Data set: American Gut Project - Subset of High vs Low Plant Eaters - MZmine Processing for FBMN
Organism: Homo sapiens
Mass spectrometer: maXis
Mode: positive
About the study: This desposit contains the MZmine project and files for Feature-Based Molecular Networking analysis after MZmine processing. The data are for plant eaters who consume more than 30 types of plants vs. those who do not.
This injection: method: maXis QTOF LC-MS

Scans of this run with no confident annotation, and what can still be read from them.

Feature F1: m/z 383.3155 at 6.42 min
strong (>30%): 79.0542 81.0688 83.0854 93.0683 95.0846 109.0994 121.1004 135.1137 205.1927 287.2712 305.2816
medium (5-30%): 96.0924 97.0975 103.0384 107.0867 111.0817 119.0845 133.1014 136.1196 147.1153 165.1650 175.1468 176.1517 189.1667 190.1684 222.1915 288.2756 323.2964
Composition C23H43O4+; not identified further.

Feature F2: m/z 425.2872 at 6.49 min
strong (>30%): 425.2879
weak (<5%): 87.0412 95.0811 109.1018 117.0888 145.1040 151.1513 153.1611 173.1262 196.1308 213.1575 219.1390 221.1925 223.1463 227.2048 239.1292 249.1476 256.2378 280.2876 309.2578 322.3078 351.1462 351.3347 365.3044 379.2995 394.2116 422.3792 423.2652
Best ion formula, uncertain: C22H42NaO6+. This ion alone may not settle the call.

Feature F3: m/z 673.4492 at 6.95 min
strong (>30%): 673.4495 [C34H66NaO11+ (precursor)]
medium (5-30%): 283.2629 [C18H35O2+]
weak (<5%): 89.0592 [C4H9O2+] 133.0848 [C6H13O3+] 143.1061 [C8H15O2+] 177.1122 [C8H17O4+] 184.0729 [C9H12O4+•] 227.2026 228.2042 284.2653 473.2699 [C22H42NaO9+] 557.3711 653.4831 670.4977 671.4325 671.5069
Best ion formula, uncertain: C34H66NaO11+. The call may need more than this one scan. (p = 0.66).
Candidates for C34H66O11 [M+Na]+, with the chance of each: CCCCCCCCCCCCCCCCCC(=O)OCCOCCOCCOCCOCCOCCOCCOCC(=O)O: 24%; other: 76%

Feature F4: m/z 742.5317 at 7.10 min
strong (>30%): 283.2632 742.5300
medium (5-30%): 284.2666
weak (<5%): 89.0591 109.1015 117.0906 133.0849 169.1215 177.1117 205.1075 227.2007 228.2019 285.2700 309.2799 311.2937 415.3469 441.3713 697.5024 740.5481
Best ion formula, uncertain: C37H76NO13+.

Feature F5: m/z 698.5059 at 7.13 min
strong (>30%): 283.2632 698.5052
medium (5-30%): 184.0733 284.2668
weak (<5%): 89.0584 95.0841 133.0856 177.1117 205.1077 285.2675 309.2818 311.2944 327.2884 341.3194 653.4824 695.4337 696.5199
Best ion formula, uncertain: C35H72NO12+.

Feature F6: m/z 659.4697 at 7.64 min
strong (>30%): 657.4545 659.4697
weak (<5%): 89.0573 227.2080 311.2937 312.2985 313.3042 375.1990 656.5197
C34H68NaO10+; most likely C34H68O10 as [M+Na]+. No structure assigned.

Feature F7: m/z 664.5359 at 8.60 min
strong (>30%): 227.2005 [C14H27O2+]
medium (5-30%): 171.1374 [C10H19O2+] 199.1692 [C12H23O2+] 228.2041 255.2318 [C16H31O2+] 283.2638 664.5369 [C36H74NO9+ (precursor)]
weak (<5%): 200.1728 229.2055 256.2363 284.2656 469.3121
[M+NH4]+ of C36H70O9; a weak lead is CCCCCCCCCCCCCCCC(=O)OCCOCCOCCOCCOCCOCCOC(=O)CCCCCCC or something close to it. (p = 0.52).
Candidates for C36H70O9 [M+NH4]+, with the chance of each: CCCCCCCCCCCCCCCC(=O)OCCOCCOCCOCCOCCOCCOC(=O)CCCCCCC: 15%; CCCCCCCCCCCC(=O)OCCOCCOCCOCCOCCOCCOC(=O)CCCCCCCCCCC: 15%; CCCCCCCCCCCCCC(=O)OCCOCCOCCOCCOCCOCCOC(=O)CCCCCCCCC (in silico): 4%; other: 66%

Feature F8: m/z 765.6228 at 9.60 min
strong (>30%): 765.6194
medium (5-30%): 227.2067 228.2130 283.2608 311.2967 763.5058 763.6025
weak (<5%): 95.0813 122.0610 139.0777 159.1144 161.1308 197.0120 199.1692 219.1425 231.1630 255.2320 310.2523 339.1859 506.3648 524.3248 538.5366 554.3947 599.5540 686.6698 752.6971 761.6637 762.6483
Best ion formula, uncertain: C46H85O8+.

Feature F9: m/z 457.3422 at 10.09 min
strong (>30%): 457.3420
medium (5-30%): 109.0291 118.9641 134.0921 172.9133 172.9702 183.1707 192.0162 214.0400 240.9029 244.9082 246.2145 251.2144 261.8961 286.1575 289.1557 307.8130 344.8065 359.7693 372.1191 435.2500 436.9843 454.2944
Best ion formula, uncertain: C24H51NaO4P+. This ion alone may not settle the call.

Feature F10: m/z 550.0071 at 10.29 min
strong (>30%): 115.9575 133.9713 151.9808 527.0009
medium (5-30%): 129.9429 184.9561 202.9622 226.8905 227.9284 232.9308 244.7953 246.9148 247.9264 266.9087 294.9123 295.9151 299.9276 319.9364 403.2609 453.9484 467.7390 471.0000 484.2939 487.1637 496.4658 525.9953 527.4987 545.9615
Reads as inorganic or metal-containing ion. (p = 0.65)

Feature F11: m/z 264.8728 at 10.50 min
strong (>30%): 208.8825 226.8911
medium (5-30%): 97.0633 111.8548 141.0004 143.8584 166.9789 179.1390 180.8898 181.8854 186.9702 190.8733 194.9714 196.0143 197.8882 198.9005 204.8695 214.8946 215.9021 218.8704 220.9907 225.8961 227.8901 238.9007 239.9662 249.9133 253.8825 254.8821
Reads as inorganic or metal-containing ion. (p = 0.65)

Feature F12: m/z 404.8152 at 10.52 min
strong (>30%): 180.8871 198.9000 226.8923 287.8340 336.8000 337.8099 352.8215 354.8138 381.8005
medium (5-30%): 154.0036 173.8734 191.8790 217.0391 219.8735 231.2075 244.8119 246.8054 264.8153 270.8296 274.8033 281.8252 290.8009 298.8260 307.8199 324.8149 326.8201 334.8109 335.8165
Reads as inorganic or metal-containing ion. (p = 0.65)

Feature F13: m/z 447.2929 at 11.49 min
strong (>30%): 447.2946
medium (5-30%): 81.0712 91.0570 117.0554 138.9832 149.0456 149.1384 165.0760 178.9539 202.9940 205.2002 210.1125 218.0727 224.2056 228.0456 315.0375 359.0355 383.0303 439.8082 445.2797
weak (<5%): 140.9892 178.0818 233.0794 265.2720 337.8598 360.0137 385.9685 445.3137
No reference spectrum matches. No formula scored well. Small ions: 165.0760 C7H9N4O+, 149.0456 C6H5N4O+.

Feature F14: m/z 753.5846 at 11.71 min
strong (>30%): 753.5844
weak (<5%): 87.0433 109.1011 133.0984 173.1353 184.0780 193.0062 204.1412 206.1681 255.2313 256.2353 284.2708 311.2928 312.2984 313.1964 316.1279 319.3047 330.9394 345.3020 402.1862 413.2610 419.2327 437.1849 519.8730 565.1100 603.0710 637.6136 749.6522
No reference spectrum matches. No formula scored well. Small ions: 109.1011 C8H13+, 87.0433 C4H7O2+.

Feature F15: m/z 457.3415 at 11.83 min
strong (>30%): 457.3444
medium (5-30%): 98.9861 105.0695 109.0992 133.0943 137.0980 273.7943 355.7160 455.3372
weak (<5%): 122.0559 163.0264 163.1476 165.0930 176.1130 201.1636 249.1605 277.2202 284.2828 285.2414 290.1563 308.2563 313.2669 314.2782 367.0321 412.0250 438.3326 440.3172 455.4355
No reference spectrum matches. No formula scored well. Small ions: 163.1476 C12H19+, 105.0695 C8H9+.
